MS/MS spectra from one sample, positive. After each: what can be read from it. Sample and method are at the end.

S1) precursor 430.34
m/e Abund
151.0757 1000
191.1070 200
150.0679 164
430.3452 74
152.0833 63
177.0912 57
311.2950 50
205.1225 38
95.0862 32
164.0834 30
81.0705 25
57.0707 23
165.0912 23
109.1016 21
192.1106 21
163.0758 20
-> Ion formula probably C28H45O3+. What was isolated is the M+1 isotope of that ion. Confidence 0.54. Retention 479 s.

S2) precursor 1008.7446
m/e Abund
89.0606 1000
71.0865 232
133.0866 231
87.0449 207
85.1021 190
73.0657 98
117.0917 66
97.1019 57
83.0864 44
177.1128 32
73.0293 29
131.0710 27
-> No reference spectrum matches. No formula scored well. Fragments with one fitting formula: 117.0917 C6H13O2+, 97.1019 C7H13+. Retention 482 s.

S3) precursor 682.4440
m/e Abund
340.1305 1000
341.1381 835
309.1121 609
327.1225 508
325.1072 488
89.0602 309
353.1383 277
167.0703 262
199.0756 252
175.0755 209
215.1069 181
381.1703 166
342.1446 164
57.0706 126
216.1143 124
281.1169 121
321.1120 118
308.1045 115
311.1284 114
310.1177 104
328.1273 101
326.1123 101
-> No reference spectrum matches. No formula scored well. Fragments with one fitting formula: 89.0602 C4H9O2+. Retention 488 s.

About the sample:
Organism or sample type: Euphorbiaceae
Mass spectrometer: Q-Exactive Plus
Preparation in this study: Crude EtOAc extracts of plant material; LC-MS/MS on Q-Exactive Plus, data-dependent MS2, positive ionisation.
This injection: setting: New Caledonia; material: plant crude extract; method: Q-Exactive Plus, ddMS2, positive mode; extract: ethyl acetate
Project: New Caledonian Euphorbiaceae part2
